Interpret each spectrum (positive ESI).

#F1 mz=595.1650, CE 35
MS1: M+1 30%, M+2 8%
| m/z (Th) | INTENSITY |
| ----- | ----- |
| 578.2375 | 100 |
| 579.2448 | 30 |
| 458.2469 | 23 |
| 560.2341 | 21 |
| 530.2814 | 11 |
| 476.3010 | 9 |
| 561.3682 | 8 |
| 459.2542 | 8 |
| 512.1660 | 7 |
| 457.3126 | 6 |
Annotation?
Tentative composition C27H31O15+. Much of the strong signal is not assigned to this ion. It comes off at 36.8 min.

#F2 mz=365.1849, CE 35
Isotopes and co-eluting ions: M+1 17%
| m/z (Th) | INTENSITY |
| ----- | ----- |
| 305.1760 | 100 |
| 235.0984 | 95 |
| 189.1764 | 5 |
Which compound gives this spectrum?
Ranked ion formulas (unconfirmed): C14H29N4O5S+, score 0.13. It comes off at 36.9 min.

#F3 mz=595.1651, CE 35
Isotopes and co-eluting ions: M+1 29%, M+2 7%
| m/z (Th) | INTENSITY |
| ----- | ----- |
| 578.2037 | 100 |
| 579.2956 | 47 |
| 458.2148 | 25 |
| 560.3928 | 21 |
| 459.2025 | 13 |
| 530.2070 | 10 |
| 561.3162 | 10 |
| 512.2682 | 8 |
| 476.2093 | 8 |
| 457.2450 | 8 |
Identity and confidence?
Tentative composition C27H31O15+. Much of the strong signal is not assigned to this ion. It comes off at 36.9 min.

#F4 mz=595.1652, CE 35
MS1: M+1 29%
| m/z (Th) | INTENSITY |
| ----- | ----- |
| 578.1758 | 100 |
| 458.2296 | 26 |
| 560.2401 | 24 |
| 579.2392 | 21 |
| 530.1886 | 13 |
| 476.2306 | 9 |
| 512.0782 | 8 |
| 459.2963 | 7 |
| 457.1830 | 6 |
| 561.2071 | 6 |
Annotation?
Tentative composition C27H31O15+. This scan alone may not settle the call. Much of the strong signal is not assigned to this ion. It comes off at 36.9 min.

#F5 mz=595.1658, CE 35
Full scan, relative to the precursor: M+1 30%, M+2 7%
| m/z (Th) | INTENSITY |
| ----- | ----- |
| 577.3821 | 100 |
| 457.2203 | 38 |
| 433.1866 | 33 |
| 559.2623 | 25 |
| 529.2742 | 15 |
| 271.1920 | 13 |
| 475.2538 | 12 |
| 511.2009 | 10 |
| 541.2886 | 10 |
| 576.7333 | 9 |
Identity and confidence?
Tentative composition C27H31O15+. This scan alone may not settle the call. Much of the strong signal is not assigned to this ion. It comes off at 37.1 min.

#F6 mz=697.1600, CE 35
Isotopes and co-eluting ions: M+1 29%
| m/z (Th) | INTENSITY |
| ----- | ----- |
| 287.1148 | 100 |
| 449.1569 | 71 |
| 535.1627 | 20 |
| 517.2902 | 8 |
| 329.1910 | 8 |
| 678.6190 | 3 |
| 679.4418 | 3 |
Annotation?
Ranked ion formulas (unconfirmed): C34H33O14S+, score 0.08. It comes off at 37.5 min.

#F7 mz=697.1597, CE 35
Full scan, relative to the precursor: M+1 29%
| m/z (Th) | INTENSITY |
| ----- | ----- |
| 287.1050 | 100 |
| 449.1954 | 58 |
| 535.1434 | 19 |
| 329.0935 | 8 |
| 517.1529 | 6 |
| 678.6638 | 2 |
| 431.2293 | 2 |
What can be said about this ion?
Ranked ion formulas (unconfirmed): C24H34N4O18P+, score 0.31. It comes off at 37.7 min.

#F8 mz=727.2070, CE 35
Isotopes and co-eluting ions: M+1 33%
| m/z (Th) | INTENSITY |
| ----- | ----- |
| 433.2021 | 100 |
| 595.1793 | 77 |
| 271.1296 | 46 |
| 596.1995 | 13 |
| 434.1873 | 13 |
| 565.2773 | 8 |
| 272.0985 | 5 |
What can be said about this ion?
Ranked ion formulas (unconfirmed): C24H43N2O21S+, score 0.16. It comes off at 37.8 min.

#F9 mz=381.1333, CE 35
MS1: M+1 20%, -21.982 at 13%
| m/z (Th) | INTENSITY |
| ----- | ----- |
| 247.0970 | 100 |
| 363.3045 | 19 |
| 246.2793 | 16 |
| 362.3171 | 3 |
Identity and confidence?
Ranked ion formulas (unconfirmed): C22H21O6+, score 0.59. It comes off at 38.0 min.

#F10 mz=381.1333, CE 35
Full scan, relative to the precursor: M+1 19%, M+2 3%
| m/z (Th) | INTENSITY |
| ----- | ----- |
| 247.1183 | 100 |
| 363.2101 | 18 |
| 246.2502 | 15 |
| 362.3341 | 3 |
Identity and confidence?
Ranked ion formulas (unconfirmed): C22H21O6+, score 0.35. It comes off at 38.0 min.

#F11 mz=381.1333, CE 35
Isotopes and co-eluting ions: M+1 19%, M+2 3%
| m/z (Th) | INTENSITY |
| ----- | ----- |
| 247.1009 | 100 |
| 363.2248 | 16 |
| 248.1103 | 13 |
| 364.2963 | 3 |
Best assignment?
Unassigned. It comes off at 38.0 min.

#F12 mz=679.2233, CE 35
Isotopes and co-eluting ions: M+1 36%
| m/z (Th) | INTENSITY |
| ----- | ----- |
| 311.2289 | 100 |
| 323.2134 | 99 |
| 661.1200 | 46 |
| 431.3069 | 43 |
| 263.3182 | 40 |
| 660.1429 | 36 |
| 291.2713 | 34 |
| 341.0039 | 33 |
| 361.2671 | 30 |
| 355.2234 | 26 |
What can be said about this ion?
Tentative composition C30H40NaO16+. This scan alone may not settle the call. Much of the strong signal is not assigned to this ion. It comes off at 39.0 min.

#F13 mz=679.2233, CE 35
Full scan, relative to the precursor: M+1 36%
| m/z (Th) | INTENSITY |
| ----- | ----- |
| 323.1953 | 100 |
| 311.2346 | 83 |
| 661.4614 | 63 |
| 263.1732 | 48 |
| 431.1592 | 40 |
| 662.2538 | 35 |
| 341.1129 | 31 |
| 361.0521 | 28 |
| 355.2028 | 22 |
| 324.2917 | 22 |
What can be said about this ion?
Tentative composition C30H40NaO16+. This scan alone may not settle the call. It comes off at 39.0 min.

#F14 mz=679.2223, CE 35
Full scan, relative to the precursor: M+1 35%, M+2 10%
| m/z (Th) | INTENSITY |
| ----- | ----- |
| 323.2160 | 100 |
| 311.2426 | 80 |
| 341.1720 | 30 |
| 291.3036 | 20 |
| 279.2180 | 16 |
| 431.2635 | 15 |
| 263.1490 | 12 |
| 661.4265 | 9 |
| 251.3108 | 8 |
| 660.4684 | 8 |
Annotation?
Tentative composition C30H40NaO16+. This scan alone may not settle the call. Much of the strong signal is not assigned to this ion. It comes off at 39.1 min.

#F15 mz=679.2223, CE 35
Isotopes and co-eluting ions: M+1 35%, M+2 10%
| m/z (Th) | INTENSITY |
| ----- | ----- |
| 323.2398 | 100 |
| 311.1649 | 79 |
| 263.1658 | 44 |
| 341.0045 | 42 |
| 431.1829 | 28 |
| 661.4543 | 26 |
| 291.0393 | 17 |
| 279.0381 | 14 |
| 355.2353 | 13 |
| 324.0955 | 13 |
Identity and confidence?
Tentative composition C30H40NaO16+. This scan alone may not settle the call. It comes off at 39.1 min.

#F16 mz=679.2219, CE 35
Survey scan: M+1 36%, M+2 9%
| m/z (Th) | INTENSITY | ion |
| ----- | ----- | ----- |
| 323.1987 | 100 | C20H28NaO2+ |
| 311.2186 | 87 | C16H32NaO4+ |
| 341.1446 | 46 | C13H25O10+ |
| 324.2139 | 40 |  |
| 263.1940 | 32 |  |
| 661.3001 | 28 |  |
| 431.0079 | 26 |  |
| 312.3842 | 19 |  |
| 291.2078 | 16 |  |
| 279.2217 | 13 |  |
What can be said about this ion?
Tentative composition C30H40NaO16+. This scan alone may not settle the call. It comes off at 39.1 min.

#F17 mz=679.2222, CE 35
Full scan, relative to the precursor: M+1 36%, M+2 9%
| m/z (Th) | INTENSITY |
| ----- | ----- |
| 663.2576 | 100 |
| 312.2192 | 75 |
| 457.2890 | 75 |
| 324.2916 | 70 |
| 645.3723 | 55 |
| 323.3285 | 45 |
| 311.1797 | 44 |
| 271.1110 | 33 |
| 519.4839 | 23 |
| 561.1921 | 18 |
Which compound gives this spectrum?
Tentative composition C30H40NaO16+. This scan alone may not settle the call. Much of the strong signal is not assigned to this ion. It comes off at 39.2 min.

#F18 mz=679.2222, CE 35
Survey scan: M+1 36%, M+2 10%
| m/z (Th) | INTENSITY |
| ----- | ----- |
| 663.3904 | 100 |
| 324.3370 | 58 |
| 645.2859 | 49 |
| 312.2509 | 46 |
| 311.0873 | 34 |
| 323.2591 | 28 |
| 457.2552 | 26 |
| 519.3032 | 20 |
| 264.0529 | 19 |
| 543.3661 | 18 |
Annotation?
Tentative composition C30H40NaO16+. This scan alone may not settle the call. Much of the strong signal is not assigned to this ion. It comes off at 39.2 min.

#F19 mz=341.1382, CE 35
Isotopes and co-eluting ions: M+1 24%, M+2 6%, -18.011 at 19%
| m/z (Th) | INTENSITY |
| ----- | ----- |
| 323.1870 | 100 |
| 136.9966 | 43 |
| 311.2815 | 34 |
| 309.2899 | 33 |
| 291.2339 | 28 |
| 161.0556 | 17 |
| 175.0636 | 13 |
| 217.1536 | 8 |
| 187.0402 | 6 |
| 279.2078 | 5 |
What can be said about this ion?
Tentative composition C20H21O5+. This scan alone may not settle the call. Much of the strong signal is not assigned to this ion. It comes off at 39.6 min.

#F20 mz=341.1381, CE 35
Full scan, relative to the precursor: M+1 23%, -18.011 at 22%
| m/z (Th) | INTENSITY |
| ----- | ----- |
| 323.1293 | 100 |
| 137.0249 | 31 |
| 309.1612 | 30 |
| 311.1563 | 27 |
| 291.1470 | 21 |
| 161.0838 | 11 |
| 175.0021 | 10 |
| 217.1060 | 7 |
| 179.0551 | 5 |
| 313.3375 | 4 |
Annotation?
Tentative composition C20H21O5+. Much of the strong signal is not assigned to this ion. It comes off at 39.8 min.

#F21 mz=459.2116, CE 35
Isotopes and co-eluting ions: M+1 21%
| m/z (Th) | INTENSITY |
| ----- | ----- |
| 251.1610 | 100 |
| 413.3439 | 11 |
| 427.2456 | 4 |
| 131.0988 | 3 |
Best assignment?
Ranked ion formulas (unconfirmed): C20H37NaO8P+, score 0.11; C24H31N2O7+, score 0.08. It comes off at 39.8 min.

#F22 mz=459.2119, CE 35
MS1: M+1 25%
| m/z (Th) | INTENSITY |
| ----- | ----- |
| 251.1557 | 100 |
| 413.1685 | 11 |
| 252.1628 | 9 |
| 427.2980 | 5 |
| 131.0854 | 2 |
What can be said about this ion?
Ranked ion formulas (unconfirmed): C20H37NaO8P+, score 0.20. It comes off at 40.0 min.

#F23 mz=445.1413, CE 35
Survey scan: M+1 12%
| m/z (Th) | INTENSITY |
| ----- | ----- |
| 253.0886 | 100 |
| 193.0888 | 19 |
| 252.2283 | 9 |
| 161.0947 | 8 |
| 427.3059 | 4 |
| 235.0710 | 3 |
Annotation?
Unassigned. It comes off at 40.5 min.

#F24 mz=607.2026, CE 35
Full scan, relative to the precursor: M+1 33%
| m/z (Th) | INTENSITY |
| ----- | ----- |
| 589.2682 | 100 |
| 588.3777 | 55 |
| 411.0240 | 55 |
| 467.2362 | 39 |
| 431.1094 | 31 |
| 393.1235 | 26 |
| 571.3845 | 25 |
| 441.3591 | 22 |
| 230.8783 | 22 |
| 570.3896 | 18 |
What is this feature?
Tentative composition C29H35O14+. Much of the strong signal is not assigned to this ion. It comes off at 40.7 min.

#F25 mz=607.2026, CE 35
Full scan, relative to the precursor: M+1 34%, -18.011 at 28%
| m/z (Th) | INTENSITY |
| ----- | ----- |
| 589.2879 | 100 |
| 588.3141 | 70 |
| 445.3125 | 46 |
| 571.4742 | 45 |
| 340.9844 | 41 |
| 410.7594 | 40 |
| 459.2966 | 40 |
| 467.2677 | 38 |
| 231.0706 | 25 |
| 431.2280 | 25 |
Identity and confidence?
Tentative composition C29H35O14+. Much of the strong signal is not assigned to this ion. It comes off at 40.8 min.

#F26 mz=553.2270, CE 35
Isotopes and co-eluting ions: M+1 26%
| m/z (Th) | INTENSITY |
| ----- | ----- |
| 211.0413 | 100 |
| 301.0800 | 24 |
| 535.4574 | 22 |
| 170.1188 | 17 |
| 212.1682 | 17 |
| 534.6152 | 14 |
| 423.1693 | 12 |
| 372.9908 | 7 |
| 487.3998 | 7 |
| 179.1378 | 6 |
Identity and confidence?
Unknown. It comes off at 41.0 min.

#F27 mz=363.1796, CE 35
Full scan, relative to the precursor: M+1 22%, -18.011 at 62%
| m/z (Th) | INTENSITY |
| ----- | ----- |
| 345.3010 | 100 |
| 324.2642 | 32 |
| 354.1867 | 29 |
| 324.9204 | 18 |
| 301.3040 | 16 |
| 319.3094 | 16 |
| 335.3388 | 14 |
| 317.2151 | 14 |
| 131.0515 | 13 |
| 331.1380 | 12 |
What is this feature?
Tentative composition C20H27O6+. This scan alone may not settle the call. Much of the strong signal is not assigned to this ion. It comes off at 41.3 min.

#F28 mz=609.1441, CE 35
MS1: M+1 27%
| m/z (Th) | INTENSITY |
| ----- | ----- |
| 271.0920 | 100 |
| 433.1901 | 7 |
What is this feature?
Tentative composition C27H29O16+. This scan alone may not settle the call. Much of the strong signal is not assigned to this ion. It comes off at 41.9 min.

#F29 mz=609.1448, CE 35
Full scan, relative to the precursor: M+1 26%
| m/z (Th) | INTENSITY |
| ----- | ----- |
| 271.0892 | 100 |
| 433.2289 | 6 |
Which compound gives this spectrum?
Tentative composition C27H29O16+. This scan alone may not settle the call. Much of the strong signal is not assigned to this ion. It comes off at 42.0 min.

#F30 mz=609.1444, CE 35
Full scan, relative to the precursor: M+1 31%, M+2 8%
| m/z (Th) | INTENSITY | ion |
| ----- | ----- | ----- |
| 271.0649 | 100 | C8H15O10+ |
| 433.2131 | 6 |  |
Best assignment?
Tentative composition C27H29O16+. It comes off at 42.1 min.
Possible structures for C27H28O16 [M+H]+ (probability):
  O=C(O)C1OC(Oc2cc3oc(-c4ccccc4)cc(=O)c3c(O)c2OC2OC(CO)C(O)C(O)C2O)C(O)C(O)C1O, p=18%
  Apigenin 7-glucuronosyl-glucoside, O=C(O)C1OC(OCC2OC(Oc3cc(O)c4c(=O)cc(-c5ccc(O)cc5)oc4c3)C(O)C(O)C2O)C(O)C(O)C1O, p=8%
  O=C(OC1OC(CO)C(O)C(O)C1O)C1OC(Oc2cc(O)c3c(=O)cc(-c4ccc(O)cc4)oc3c2)C(O)C(O)C1O, p=7%
  not listed, p=67%

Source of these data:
Listed for the study as a whole: Petroselinum crispum, blank sample
Mass spectrometer: LTQ-FT (Thermo Fisher Scientific)
Sample metadata: treatment: cultivation shelf grown, 15N labeled; cultivar: Paramount; tissue: root; organism: Petroselinum crispum
Dataset: LC-MS analysis of parsley
Accession: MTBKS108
